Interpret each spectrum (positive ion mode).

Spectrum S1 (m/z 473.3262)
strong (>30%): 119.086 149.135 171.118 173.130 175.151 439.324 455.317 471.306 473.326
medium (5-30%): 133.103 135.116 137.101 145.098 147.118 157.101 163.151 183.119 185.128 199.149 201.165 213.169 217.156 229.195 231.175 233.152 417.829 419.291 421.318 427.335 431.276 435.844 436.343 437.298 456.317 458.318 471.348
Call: Tentative composition C29H45O5+. Elutes at 5.1 min.

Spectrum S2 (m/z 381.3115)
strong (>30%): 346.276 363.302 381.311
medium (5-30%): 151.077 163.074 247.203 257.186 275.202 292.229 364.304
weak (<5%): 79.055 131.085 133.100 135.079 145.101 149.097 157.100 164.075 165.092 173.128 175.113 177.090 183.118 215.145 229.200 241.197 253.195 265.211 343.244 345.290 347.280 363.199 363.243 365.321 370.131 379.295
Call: Tentative composition C22H41N2O3+. This scan alone may not settle the call. Elutes at 5.1 min.

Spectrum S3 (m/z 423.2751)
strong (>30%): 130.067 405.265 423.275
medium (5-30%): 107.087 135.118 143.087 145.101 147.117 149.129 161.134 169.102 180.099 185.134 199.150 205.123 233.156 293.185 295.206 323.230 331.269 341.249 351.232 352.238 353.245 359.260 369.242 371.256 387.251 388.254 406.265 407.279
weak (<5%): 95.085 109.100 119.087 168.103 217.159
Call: Tentative composition C24H39O6+. This scan alone may not settle the call. Elutes at 5.2 min.
Fragment ions: 423.275 = precursor; 405.265 = C24H37O5+ loss of H2O; 387.251 = C24H35O4+ loss of 2 H2O; 369.242 = C24H33O3+ loss of 3 H2O; 351.232 = C24H31O2+ loss of H8O4; 295.206 = C21H27O+ loss of C3H12O5; 217.159 = C15H21O+; 205.123 = C13H17O2+; 147.117 = C11H15+; 145.101 = C11H13+; 135.118 = C10H15+; 107.087 = C8H11+; 95.085 = C7H11+

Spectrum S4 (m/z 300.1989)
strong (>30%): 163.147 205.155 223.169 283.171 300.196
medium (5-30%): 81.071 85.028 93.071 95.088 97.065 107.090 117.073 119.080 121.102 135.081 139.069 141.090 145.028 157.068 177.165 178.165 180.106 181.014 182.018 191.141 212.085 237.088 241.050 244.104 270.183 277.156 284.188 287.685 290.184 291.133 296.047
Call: Tentative composition C16H30NO2S+. Elutes at 5.2 min.

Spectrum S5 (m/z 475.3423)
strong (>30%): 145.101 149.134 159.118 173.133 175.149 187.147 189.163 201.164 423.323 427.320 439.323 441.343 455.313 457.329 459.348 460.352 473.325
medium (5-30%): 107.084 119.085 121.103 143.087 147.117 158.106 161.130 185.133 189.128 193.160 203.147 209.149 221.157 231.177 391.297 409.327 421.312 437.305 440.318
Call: Tentative composition C29H47O5+. Another ion of the same compound would help confirm this. Elutes at 5.2 min.

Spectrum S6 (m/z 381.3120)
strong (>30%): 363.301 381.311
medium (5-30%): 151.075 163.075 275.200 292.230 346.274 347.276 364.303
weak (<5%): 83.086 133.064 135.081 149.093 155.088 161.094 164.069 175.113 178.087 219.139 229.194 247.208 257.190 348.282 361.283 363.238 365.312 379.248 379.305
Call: Tentative composition C22H41N2O3+. Elutes at 5.2 min.
Fragment ions: 363.301 = C22H39N2O2+ loss of H2O; 346.274 = C22H36NO2+ loss of H2O + NH3; 178.087 = C10H12NO2+; 163.075 = C10H11O2+; 151.075 = C9H11O2+

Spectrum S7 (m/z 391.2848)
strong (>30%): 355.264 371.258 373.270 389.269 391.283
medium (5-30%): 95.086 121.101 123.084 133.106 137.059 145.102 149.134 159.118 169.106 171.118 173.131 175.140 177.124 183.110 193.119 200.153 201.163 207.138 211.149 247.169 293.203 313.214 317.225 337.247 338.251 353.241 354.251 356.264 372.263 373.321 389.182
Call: Composition C24H39O4+; not identified further. This scan alone may not settle the call. Elutes at 5.2 min.

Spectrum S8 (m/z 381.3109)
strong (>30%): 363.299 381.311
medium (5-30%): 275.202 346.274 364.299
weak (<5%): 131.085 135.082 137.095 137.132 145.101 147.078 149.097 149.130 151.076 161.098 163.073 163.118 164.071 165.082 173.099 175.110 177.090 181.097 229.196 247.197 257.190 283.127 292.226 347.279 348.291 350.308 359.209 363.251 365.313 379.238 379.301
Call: Tentative composition C22H41N2O3+. Elutes at 5.2 min.
Fragment ions: 381.311 = precursor; 363.299 = C22H39N2O2+ loss of H2O; 346.274 = C22H36NO2+ loss of H2O + NH3; 292.226 = C18H30NO2+ loss of C4H11NO; 151.076 = C9H11O2+; 131.085 = C10H11+

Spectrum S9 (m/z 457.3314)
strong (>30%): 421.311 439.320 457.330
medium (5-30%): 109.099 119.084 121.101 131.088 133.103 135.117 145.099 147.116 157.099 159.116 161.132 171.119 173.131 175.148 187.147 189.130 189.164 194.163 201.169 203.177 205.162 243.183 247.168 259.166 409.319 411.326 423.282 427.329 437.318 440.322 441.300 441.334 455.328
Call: Composition C29H45O4+; not identified further. This scan alone may not settle the call. Elutes at 5.2 min.

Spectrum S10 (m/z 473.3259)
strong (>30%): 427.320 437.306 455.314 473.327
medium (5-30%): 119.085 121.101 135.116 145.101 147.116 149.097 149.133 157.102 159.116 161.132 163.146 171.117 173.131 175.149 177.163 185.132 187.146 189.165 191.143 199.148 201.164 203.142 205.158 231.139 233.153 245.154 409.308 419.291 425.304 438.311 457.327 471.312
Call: C29H45O5+; most likely C29H44O5 as [M+H]+. No structure assigned. Elutes at 5.2 min.
Fragment ions: 473.327 = precursor; 455.314 = C29H43O4+ loss of H2O; 437.306 = C29H41O3+ loss of 2 H2O; 427.320 = C28H43O3+ loss of CH2O2; 425.304 = C28H41O3+ loss of CH4O2; 245.154 = C16H21O2+; 233.153 = C15H21O2+; 205.158 = C14H21O+; 203.142 = C14H19O+; 201.164 = C15H21+; 199.148 = C15H19+; 191.143 = C13H19O+; 185.132 = C14H17+; 177.163 = C13H21+; 175.149 = C13H19+; 171.117 = C13H15+; 161.132 = C12H17+; 159.116 = C12H15+; 157.102 = C12H13+; 149.133 = C11H17+; 149.097 = C10H13O+; 147.116 = C11H15+; 145.101 = C11H13+; 135.116 = C10H15+; 121.101 = C9H13+; 119.085 = C9H11+

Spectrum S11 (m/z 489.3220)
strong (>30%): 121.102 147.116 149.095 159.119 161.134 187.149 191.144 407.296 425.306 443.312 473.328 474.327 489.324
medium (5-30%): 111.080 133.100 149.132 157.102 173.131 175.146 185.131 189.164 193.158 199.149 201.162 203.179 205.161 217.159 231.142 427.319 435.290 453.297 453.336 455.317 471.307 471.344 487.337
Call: Mass differences fit 3 H2O to 435.290, CH2O2 + H2O to 425.306. Fragments with one fitting formula: 149.132 C11H17+, 147.116 C11H15+. No confident formula. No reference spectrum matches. Elutes at 5.2 min.

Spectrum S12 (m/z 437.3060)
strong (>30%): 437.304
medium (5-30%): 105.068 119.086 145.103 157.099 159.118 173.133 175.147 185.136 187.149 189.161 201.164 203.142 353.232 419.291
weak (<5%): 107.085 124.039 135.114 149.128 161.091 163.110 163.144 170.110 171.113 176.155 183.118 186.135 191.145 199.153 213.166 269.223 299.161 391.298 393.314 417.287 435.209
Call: Fragments with one fitting formula: 173.133 C13H17+, 171.113 C8H15N2O2+, 163.144 C7H19N2O2+, 149.128 C6H17N2O2+, 124.039 C6H6NO2+, 119.086 C9H11+, 107.085 C8H11+. No confident formula. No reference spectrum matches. Elutes at 5.3 min.

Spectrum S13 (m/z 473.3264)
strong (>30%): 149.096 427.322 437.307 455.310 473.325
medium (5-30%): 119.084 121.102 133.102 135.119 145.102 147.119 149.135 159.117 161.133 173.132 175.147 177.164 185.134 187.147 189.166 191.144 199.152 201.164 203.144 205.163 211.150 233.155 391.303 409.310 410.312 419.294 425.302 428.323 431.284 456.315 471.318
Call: Composition C29H45O5+; not identified further. This scan alone may not settle the call. Elutes at 5.3 min.

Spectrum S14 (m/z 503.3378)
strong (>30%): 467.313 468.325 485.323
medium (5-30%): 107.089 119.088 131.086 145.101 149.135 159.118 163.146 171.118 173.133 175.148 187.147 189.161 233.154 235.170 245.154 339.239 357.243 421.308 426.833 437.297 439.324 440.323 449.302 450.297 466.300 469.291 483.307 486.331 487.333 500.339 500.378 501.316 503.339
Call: Composition C30H47O6+; not identified further. This scan alone may not settle the call. Elutes at 5.5 min.

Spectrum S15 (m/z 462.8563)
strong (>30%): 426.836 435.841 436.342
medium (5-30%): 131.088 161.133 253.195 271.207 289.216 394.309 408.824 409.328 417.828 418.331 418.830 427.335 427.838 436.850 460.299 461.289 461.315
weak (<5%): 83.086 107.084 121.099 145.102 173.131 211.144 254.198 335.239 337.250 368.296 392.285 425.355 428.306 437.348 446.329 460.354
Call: Mass differences fit 2 H2O to 426.836. Fragments with one fitting formula: 161.133 C12H17+. No confident formula. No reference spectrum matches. Elutes at 5.5 min.

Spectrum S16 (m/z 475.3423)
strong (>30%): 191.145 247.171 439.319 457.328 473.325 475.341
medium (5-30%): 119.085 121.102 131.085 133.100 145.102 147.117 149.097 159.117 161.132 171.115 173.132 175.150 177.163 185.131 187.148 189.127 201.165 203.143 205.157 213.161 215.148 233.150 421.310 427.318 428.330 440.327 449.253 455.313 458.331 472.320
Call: Tentative composition C29H47O5+. This scan alone may not settle the call. Elutes at 5.5 min.

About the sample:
Species: Mus musculus
MS platform: maXis
Material: cecum
Treatment: saline control
Project: CalTech murine model autism study
Tags: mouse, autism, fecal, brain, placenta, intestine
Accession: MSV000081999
